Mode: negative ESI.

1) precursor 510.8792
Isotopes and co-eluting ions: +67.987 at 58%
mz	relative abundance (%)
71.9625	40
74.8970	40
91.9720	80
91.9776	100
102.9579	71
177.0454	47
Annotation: Likely inorganic or metal-containing ion. Confidence 0.80. Eluted at 1.2 min. Collision energy 27.5.

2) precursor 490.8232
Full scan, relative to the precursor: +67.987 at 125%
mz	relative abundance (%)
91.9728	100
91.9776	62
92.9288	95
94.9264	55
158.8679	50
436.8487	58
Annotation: Likely inorganic or metal-containing ion. Confidence 0.80. Eluted at 1.3 min. Collision energy 27.5.

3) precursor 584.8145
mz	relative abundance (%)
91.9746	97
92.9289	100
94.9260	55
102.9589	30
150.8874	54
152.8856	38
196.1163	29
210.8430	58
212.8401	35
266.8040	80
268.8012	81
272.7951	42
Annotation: Likely inorganic or metal-containing ion. Confidence 0.80. The spectrum may be mixed. Eluted at 1.3 min. Collision energy 27.5.

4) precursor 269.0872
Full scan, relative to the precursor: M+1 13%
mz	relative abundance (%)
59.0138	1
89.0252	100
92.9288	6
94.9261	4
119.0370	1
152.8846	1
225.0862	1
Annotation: Mass differences fit C6H12O6 to 89.0252. Ion formula probably C9H17O9-. Confidence 0.83. Eluted at 1.4 min. Collision energy 27.5.

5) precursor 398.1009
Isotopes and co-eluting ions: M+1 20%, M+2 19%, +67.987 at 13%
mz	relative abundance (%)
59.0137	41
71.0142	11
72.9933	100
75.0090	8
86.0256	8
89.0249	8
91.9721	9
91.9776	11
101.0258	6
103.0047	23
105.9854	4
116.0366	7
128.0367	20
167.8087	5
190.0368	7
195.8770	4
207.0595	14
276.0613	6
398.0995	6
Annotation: Small ions: 103.0047 C3H3O4-, 72.9933 C2HO3-, 59.0137 C2H3O2-. Formula: undetermined. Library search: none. Eluted at 1.5 min. Collision energy 27.5.

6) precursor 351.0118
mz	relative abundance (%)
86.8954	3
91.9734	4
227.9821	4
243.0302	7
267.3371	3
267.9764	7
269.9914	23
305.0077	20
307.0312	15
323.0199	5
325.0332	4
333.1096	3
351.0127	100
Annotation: Mass differences fit CH2O2 to 305.0077. Ion formula C16H8NaO8-; adduct and structure open. This ion alone may not settle the call. Eluted at 1.6 min. Collision energy 27.5.

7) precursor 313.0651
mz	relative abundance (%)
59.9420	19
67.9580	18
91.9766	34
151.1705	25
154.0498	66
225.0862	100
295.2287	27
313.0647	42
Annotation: [M+Na-2H]- of C10H16N2O8, probably EDTA, O=C(O)CN(CCN(CC(=O)O)CC(=O)O)CC(=O)O. Class: Carboxylic acids and derivatives. This ion alone may not settle the call. Confidence 0.85. Eluted at 1.6 min. Collision energy 27.5.

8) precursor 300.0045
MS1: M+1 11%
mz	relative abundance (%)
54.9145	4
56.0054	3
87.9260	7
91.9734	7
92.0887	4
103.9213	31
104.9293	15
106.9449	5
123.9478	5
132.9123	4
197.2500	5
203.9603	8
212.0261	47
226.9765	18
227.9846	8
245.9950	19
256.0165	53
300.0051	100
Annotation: Likely inorganic or metal-containing ion. Confidence 0.80. Eluted at 1.6 min. Collision energy 27.5.

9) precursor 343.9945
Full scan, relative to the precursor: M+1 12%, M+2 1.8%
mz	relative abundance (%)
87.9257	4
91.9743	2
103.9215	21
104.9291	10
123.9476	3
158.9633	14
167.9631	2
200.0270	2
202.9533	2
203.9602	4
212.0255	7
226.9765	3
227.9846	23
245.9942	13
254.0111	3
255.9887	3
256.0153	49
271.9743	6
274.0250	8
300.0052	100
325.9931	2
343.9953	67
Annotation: Mass differences fit CO2 to 300.0052. Formula: undetermined. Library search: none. Eluted at 1.7 min. Collision energy 27.5.

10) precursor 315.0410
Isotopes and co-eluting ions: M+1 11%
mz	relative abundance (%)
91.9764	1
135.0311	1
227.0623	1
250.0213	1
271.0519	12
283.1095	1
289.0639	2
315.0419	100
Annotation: Mass differences fit CO2 to 271.0519. Tentative formulas, best first: C10H11N4O6S- 0.22. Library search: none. Eluted at 1.7 min. Collision energy 27.5.

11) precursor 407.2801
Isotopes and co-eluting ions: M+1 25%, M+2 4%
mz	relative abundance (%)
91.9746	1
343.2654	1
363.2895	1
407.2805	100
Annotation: Mass differences fit CO2 to 363.2895, CH2O2 + H2O to 343.2654. [M-H]- of C24H40O5; a weak lead is cholic acid, CC(CCC(=O)O)C1CCC2C3C(O)CC4CC(O)CCC4(C)C3CC(O)C12C or something close to it. Confidence 0.61. Eluted at 1.8 min. Collision energy 27.5.
Chance of each structure for C24H40O5 [M-H]-: cholic acid, CC(CCC(=O)O)C1CCC2C3C(O)CC4CC(O)CCC4(C)C3CC(O)C12C 0.38; 1,3,12-Trihydroxycholan-24-oic acid, CC(CCC(=O)O)C1CCC2C3CCC4CC(O)CC(O)C4(C)C3CC(O)C12C 0.12; 1beta,3alpha,7alpha-Trihydroxy-5beta-cholan-24-oic Acid, CC(CCC(=O)O)C1CCC2C3C(O)CC4CC(O)CC(O)C4(C)C3CCC12C 0.04; 3a,7a,14a-(OH)3-5b-cholanic acid, CC(CCC(=O)O)C1CCC2(O)C3C(O)CC4CC(O)CCC4(C)C3CCC12C 0.04; CC(CCC(=O)O)C1CC(O)C2C3CCC4CC(O)CCC4(C)C3C(O)CC12C 0.04; something else 0.38

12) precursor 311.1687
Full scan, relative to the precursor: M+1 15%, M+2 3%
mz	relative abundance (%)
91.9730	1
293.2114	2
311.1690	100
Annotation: Ion formula C17H27O3S-; adduct and structure open. This scan alone may not settle the call. Eluted at 2.1 min. Collision energy 27.5.

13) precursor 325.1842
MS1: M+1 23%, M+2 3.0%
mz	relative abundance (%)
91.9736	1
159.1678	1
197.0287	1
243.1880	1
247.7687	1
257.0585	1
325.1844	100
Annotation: C18H29O3S-; most likely C18H30O3S as [M-H]-. No structure assigned. Eluted at 2.1 min. Collision energy 27.5.

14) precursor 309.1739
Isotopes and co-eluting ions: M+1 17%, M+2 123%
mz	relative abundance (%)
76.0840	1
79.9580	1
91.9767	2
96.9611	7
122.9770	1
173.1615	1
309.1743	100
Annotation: Likely C12-ae1s (tentative), CCCCCCCCCCCCOCCOS(=O)(=O)O or a close isomer (C14H30O5S, [M-H]-). Confidence 0.79. Eluted at 2.2 min. Collision energy 27.5.
Chance of each structure for C14H30O5S [M-H]-: C12-ae1s (tentative), CCCCCCCCCCCCOCCOS(=O)(=O)O 0.79; something else 0.21

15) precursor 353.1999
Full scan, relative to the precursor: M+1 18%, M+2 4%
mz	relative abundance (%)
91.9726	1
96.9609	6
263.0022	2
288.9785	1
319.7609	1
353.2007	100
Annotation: Ion formula probably C16H33O6S-. Confidence 0.59. Eluted at 2.3 min. Collision energy 27.5.

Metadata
Species: Mus musculus
MS platform: Thermo Q Exactive Orbitrap
Medium: control diet
Material: blood plasma
Treatment: dimethyl fumarate
This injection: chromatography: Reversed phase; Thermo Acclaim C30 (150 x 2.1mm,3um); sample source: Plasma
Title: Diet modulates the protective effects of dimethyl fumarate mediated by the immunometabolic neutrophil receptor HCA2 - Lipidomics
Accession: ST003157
